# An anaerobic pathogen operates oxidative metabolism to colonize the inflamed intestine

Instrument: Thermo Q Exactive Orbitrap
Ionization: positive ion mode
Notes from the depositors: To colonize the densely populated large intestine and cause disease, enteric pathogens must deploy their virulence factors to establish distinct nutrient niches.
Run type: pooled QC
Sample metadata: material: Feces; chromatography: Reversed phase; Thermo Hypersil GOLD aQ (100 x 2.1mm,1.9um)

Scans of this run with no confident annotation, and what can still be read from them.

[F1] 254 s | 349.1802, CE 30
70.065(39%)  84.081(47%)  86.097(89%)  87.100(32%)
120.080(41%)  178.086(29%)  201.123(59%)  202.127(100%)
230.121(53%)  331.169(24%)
C14H26N3O7+; most likely C14H25N3O7 as [M+H]+. No structure assigned. The selected precursor is its M+1 isotope peak.

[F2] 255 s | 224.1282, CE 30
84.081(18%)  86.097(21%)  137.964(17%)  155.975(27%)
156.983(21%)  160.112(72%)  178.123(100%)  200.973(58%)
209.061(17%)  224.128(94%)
Ion formula C12H18NO3+; adduct and structure open. The spectrum may be mixed.

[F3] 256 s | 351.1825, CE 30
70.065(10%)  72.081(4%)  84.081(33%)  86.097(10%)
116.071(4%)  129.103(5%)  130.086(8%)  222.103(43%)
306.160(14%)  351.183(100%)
Neutral losses: CH3NO to 306.160. Low-mass fragments fit 130.086 C6H12NO2+, 129.103 C6H13N2O+, 116.071 C5H10NO2+, 86.097 C5H12N+, 84.081 C5H10N+, 72.081 C4H10N+, 70.065 C4H8N+.

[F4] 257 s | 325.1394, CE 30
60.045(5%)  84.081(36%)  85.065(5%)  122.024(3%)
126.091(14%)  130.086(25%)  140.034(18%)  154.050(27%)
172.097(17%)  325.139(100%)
Tentative formulas, best first: C15H21N2O6+, score 0.84. If right, neutral C15H20N2O6, [M+H]+. Assuming C15H21N2O6+: main product ions: 172.097 C8H14NO3+, 154.050 C7H8NO3+, 140.034 C6H6NO3+, 130.086 C6H12NO2+, 126.091 C7H12NO+, 122.024 C6H4NO2+, 85.065 C5H9O+, 84.081 C5H10N+, 60.045 C2H6NO+.

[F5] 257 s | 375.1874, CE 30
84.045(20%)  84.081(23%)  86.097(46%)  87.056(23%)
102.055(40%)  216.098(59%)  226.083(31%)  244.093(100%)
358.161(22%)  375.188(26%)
[M+H]+ of C15H26N4O7; a weak lead is Asn-Glu-Ile, CCC(C)C(NC(=O)C(CCC(=O)O)NC(=O)C(N)CC(N)=O)C(=O)O or something close to it. Class: Polypeptides.
Peak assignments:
  m/z 375.188 C15H27N4O7+ (precursor)
  m/z 358.161 C15H24N3O7+ (loss of NH3)
  m/z 244.093 C9H14N3O5+
  m/z 226.083 C9H12N3O4+
  m/z 216.098 C8H14N3O4+
  m/z 102.055 C4H8NO2+
  m/z 87.056 C3H7N2O+
  m/z 86.097 C5H12N+
  m/z 84.081 C5H10N+
  m/z 84.045 C4H6NO+
Chance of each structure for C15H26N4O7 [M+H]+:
  Asn-Glu-Ile, CCC(C)C(NC(=O)C(CCC(=O)O)NC(=O)C(N)CC(N)=O)C(=O)O: 34%
  Asn-Glu-Leu, CC(C)CC(NC(=O)C(CCC(=O)O)NC(=O)C(N)CC(N)=O)C(=O)O: 3%
  none of these: 63%

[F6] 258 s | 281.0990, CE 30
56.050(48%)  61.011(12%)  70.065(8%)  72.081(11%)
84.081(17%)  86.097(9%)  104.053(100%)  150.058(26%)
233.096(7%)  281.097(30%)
Likely H-met-met-oh, CSCCC(N)C(=O)NC(CCSC)C(=O)O or a close isomer (C10H20N2O3S2, [M+H]+). Class: Carboxylic acids and derivatives.
Peak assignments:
  m/z 281.097 C10H21N2O3S2+ (precursor)
  m/z 233.096 C9H17N2O3S+ (loss of CH4S)
  m/z 150.058 C5H12NO2S+
  m/z 104.053 C4H10NS+
  m/z 86.097 C5H12N+
  m/z 84.081 C5H10N+
  m/z 72.081 C4H10N+
  m/z 70.065 C4H8N+
  m/z 61.011 C2H5S+
  m/z 56.050 C3H6N+
Chance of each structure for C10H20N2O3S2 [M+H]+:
  H-met-met-oh, CSCCC(N)C(=O)NC(CCSC)C(=O)O: 73%
  none of these: 27%

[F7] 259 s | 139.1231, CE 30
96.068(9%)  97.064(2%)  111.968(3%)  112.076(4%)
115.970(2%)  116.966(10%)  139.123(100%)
Ion formula C8H15N2+; adduct and structure open.

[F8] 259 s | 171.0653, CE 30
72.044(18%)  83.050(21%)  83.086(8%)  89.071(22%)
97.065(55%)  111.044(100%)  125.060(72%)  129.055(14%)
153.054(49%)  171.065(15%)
C8H11O4+; most likely C8H10O4 as [M+H]+. No structure assigned.
Peak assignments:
  m/z 171.065 C8H11O4+ (precursor)
  m/z 153.054 C8H9O3+ (loss of H2O)
  m/z 129.055 C6H9O3+ (loss of C2H2O)
  m/z 125.060 C7H9O2+ (loss of CH2O2)
  m/z 111.044 C6H7O2+ (loss of C2H4O2)
  m/z 97.065 C6H9O+ (loss of C2H2O3)
  m/z 83.086 C6H11+ (loss of C2O4)
  m/z 83.050 C5H7O+ (loss of C3H4O3)

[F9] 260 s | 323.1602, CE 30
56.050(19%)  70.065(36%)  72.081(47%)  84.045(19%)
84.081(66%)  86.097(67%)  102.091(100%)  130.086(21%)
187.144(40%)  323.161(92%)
Tentative composition C16H23N2O5+. The spectrum may be mixed.
Peak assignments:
  m/z 323.161 C16H23N2O5+ (precursor)
  m/z 187.144 C9H19N2O2+
  m/z 130.086 C6H12NO2+
  m/z 102.091 C5H12NO+
  m/z 86.097 C5H12N+
  m/z 84.081 C5H10N+
  m/z 84.045 C4H6NO+
  m/z 72.081 C4H10N+
  m/z 70.065 C4H8N+
  m/z 56.050 C3H6N+

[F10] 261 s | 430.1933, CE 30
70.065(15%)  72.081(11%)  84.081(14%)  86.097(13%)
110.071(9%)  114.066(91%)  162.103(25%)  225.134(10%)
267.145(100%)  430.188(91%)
Tentative formulas, best first: C17H28N5O8+, score 0.37. Low-mass fragments fit 162.103 C9H12N3+, 114.066 C4H8N3O+, 110.071 C5H8N3+, 84.081 C5H10N+, 72.081 C4H10N+, 70.065 C4H8N+.

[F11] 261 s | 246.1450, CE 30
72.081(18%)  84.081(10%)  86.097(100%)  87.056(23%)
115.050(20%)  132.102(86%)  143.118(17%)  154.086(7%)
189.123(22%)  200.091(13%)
[M+H]+ of C10H19N3O4; a weak lead is Gly-Gly-Leu, CC(C)CC(NC(=O)CNC(=O)CN)C(=O)O or something close to it. Class: Carboxylic acids and derivatives.
Peak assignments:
  m/z 200.091 C9H14NO4+ (loss of CH6N2)
  m/z 189.123 C8H17N2O3+ (loss of C2H3NO)
  m/z 154.086 C8H12NO2+ (loss of C2H8N2O2)
  m/z 143.118 C7H15N2O+
  m/z 132.102 C6H14NO2+
  m/z 115.050 C4H7N2O2+
  m/z 87.056 C3H7N2O+
  m/z 86.097 C5H12N+
  m/z 84.081 C5H10N+
  m/z 72.081 C4H10N+
Chance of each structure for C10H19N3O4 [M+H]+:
  Gly-Gly-Leu, CC(C)CC(NC(=O)CNC(=O)CN)C(=O)O: 59%
  Gly-Gly-Ile, CCC(C)C(NC(=O)CNC(=O)CN)C(=O)O: 4%
  none of these: 37%

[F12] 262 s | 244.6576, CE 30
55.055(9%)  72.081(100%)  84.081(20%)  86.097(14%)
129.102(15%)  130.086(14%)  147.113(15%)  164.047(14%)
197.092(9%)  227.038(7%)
No annotation. The spectrum may be mixed.

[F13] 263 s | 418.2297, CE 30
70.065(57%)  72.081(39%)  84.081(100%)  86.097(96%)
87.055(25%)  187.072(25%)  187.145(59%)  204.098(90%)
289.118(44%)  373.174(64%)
Tentative formulas, best first: C17H32N5O7+, score 0.46. Low-mass fragments fit 87.055 C3H7N2O+, 86.097 C5H12N+, 84.081 C5H10N+, 72.081 C4H10N+, 70.065 C4H8N+.

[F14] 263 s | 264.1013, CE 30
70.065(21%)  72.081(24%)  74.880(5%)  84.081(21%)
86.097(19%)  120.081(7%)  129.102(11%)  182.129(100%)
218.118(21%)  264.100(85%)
Tentative formulas, best first: C9H18N3O4S+, score 0.80. If right, neutral C9H17N3O4S, [M+H]+. Assuming C9H18N3O4S+: main product ions: 182.129 C9H16N3O+, 129.102 C6H13N2O+, 120.081 C8H10N+, 86.097 C5H12N+, 84.081 C5H10N+, 72.081 C4H10N+, 70.065 C4H8N+. The spectrum may be mixed.

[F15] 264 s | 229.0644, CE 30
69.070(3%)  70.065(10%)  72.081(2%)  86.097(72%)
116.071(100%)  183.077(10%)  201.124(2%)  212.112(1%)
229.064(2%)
Tentative formulas, best first: C9H13N2O3S+, score 0.82. If right, neutral C9H12N2O3S, [M+H]+. Assuming C9H13N2O3S+: fragments: 183.077 C8H11N2O3+, 116.071 C5H10NO2+, 70.065 C4H8N+. The spectrum may be mixed.

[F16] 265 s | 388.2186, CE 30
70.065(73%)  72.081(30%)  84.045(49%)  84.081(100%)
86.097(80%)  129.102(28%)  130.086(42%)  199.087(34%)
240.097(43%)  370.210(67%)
Tentative composition C16H30N5O6+. The spectrum may be mixed.
Peak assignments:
  m/z 370.210 C16H28N5O5+ (loss of H2O)
  m/z 240.097 C10H14N3O4+
  m/z 199.087 C12H11N2O+
  m/z 130.086 C6H12NO2+
  m/z 129.102 C6H13N2O+
  m/z 86.097 C5H12N+
  m/z 84.081 C5H10N+
  m/z 84.045 C4H6NO+
  m/z 72.081 C4H10N+
  m/z 70.065 C4H8N+

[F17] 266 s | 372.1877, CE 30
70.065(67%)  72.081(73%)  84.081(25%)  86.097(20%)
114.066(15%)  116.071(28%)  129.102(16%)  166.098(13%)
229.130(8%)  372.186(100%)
C15H26N5O6+; most likely C15H25N5O6 as [M+H]+. No structure assigned.
Peak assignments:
  m/z 372.186 C15H26N5O6+ (precursor)
  m/z 229.130 C9H17N4O3+
  m/z 166.098 C8H12N3O+
  m/z 129.102 C6H13N2O+
  m/z 116.071 C5H10NO2+
  m/z 114.066 C4H8N3O+
  m/z 86.097 C5H12N+
  m/z 84.081 C5H10N+
  m/z 72.081 C4H10N+
  m/z 70.065 C4H8N+

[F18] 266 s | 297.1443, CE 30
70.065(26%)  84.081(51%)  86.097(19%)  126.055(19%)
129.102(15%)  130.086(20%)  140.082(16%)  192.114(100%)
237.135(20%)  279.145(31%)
Low-mass fragments fit 140.082 C6H10N3O+, 130.086 C6H12NO2+, 129.102 C6H13N2O+, 126.055 C6H8NO2+, 86.097 C5H12N+, 84.081 C5H10N+, 70.065 C4H8N+. The spectrum may be mixed.

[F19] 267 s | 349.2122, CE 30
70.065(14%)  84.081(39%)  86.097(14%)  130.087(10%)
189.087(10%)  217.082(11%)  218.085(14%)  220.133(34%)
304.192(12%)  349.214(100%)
Tentative formulas, best first: C19H29N2O4+, score 0.73. If right, neutral C19H28N2O4, [M+H]+. Assuming C19H29N2O4+: fragments: 304.192 C18H26NO3+, 220.133 C13H18NO2+, 189.087 C7H13N2O4+, 130.087 C6H12NO2+, 86.097 C5H12N+, 84.081 C5H10N+, 70.065 C4H8N+. Neutral losses: CH3NO to 304.192.

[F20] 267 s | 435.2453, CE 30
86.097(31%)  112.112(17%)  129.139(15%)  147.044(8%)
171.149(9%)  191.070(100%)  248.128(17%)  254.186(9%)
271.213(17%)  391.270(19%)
Low-mass fragments fit 171.149 C9H19N2O+, 129.139 C7H17N2+, 112.112 C7H14N+, 86.097 C5H12N+. The spectrum may be mixed.

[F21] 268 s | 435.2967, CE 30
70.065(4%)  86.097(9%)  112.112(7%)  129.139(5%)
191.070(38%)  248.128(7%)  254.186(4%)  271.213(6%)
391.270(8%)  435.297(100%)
Tentative composition C23H39N4O4+. A better scan would help confirm this.
Peak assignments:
  m/z 435.297 C23H39N4O4+ (precursor)
  m/z 391.270 C21H35N4O3+ (loss of C2H4O)
  m/z 271.213 C13H27N4O2+
  m/z 254.186 C13H24N3O2+
  m/z 248.128 C14H18NO3+
  m/z 191.070 C11H11O3+
  m/z 129.139 C7H17N2+
  m/z 112.112 C7H14N+
  m/z 86.097 C5H12N+
  m/z 70.065 C4H8N+

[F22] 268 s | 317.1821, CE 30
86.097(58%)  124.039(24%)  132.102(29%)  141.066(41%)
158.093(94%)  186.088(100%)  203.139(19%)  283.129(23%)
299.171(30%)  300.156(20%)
C13H25N4O5+; most likely C13H24N4O5 as [M+H]+. No structure assigned. A better scan would help confirm this.
Peak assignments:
  m/z 300.156 C13H22N3O5+ (loss of NH3)
  m/z 299.171 C13H23N4O4+ (loss of H2O)
  m/z 203.139 C9H19N2O3+
  m/z 186.088 C7H12N3O3+
  m/z 158.093 C6H12N3O2+
  m/z 141.066 C6H9N2O2+
  m/z 132.102 C6H14NO2+
  m/z 124.039 C6H6NO2+
  m/z 86.097 C5H12N+
Chance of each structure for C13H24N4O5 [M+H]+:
  Asn-Ala-Leu, CC(C)CC(NC(=O)C(C)NC(=O)C(N)CC(N)=O)C(=O)O: 17%
  Asn-Ala-Ile, CCC(C)C(NC(=O)C(C)NC(=O)C(N)CC(N)=O)C(=O)O: 10%
  none of these: 73%

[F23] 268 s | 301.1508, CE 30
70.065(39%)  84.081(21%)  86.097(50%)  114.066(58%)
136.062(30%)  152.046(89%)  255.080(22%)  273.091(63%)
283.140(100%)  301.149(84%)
Neutral losses: H2O to 283.140. Low-mass fragments fit 152.046 C6H6N3O2+, 136.062 C5H6N5+, 114.066 C4H8N3O+, 86.097 C5H12N+, 70.065 C4H8N+. The spectrum may be mixed.

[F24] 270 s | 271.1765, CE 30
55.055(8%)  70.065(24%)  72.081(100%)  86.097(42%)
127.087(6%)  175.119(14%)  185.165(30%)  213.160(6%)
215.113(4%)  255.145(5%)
Tentative composition C12H23N4O3+.
Peak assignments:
  m/z 255.145 C11H19N4O3+ (loss of CH4)
  m/z 215.113 C8H15N4O3+ (loss of C4H8)
  m/z 213.160 C11H21N2O2+ (loss of CH2N2O)
  m/z 185.165 C10H21N2O+ (loss of C2H2N2O2)
  m/z 175.119 C6H15N4O2+ (loss of C6H8O)
  m/z 127.087 C6H11N2O+
  m/z 86.097 C5H12N+
  m/z 72.081 C4H10N+
  m/z 70.065 C4H8N+
  m/z 55.055 C4H7+

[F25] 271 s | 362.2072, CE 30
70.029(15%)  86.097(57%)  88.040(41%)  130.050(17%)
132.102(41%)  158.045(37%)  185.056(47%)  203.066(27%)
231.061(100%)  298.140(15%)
Tentative composition C19H28N3O4+. This spectrum alone may not be enough to confirm it. The spectrum may be mixed.
Peak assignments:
  m/z 185.056 C7H9N2O4+
  m/z 158.045 C6H8NO4+
  m/z 132.102 C6H14NO2+
  m/z 130.050 C5H8NO3+
  m/z 88.040 C3H6NO2+
  m/z 86.097 C5H12N+
  m/z 70.029 C3H4NO+
Chance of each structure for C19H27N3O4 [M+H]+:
  Val-Phe-Pro, CC(C)C(N)C(=O)NC(Cc1ccccc1)C(=O)N1CCCC1C(=O)O: 25%
  none of these: 75%

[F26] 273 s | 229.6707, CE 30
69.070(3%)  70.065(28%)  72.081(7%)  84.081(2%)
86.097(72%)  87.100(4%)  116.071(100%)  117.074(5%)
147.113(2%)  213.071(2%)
Not annotated. The spectrum may be mixed.

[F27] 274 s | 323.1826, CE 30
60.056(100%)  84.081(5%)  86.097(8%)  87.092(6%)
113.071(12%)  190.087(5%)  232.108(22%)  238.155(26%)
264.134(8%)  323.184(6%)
Tentative formulas, best first: C14H23N6O3+, score 0.40. Low-mass fragments fit 113.071 C5H9N2O+, 87.092 C4H11N2+, 86.097 C5H12N+.

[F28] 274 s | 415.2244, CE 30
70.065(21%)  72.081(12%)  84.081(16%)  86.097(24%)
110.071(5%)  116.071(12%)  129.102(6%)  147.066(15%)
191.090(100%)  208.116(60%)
The ion at 208.116 would be the monomer if this is a proton-bound dimer. Low-mass fragments fit 147.066 C7H7N4+, 129.102 C6H13N2O+, 116.071 C5H10NO2+, 110.071 C5H8N3+, 86.097 C5H12N+, 84.081 C5H10N+, 72.081 C4H10N+, 70.065 C4H8N+.

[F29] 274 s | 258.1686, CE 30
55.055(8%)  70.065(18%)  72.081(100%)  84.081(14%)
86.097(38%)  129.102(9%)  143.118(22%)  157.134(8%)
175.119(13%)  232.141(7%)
Low-mass fragments fit 86.097 C5H12N+, 84.081 C5H10N+, 72.081 C4H10N+, 70.065 C4H8N+, 55.055 C4H7+.

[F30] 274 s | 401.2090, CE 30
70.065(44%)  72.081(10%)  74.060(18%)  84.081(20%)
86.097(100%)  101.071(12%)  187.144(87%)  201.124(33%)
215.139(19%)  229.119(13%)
Low-mass fragments fit 101.071 C4H9N2O+, 86.097 C5H12N+, 84.081 C5H10N+, 74.060 C3H8NO+, 72.081 C4H10N+, 70.065 C4H8N+. The spectrum may be mixed.

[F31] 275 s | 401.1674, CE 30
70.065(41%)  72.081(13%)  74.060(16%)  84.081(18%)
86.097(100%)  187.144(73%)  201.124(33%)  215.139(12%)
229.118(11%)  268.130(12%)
Tentative composition C16H25N4O8+. Another ion of the same compound would help confirm this. The spectrum may be mixed.
Peak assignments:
  m/z 268.130 C14H20O5+•
  m/z 229.118 C10H17N2O4+
  m/z 215.139 C10H19N2O3+
  m/z 201.124 C9H17N2O3+
  m/z 187.144 C9H19N2O2+
  m/z 86.097 C5H12N+
  m/z 84.081 C5H10N+
  m/z 74.060 C3H8NO+
  m/z 72.081 C4H10N+
  m/z 70.065 C4H8N+

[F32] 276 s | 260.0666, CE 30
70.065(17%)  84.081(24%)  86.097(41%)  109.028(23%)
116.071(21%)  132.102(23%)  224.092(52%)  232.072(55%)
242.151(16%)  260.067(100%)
Ion formula C12H10N3O4+; adduct and structure open. A better scan would help confirm this. The spectrum may be mixed.

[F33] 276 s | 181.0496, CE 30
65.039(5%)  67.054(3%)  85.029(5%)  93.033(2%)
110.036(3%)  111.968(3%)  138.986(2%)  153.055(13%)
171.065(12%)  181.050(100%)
Neutral losses: CO to 153.055. Low-mass fragments fit 153.055 C8H9O3+, 93.033 C6H5O+, 85.029 C4H5O2+, 67.054 C5H7+, 65.039 C5H5+.

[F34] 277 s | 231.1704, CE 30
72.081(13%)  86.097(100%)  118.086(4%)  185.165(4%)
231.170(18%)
[M+H]+ of C11H22N2O3; a weak lead is H-Ile-Val-OH, CCC(C)C(N)C(=O)NC(C(=O)O)C(C)C or something close to it. Class: Carboxylic acids and derivatives.
Peak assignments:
  m/z 231.170 C11H23N2O3+ (precursor)
  m/z 185.165 C10H21N2O+ (loss of CH2O2)
  m/z 86.097 C5H12N+
  m/z 72.081 C4H10N+
Chance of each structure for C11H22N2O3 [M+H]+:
  H-Ile-Val-OH, CCC(C)C(N)C(=O)NC(C(=O)O)C(C)C: 26%
  Leucylvaline, CC(C)CC(N)C(=O)NC(C(=O)O)C(C)C: 6%
  none of these: 68%
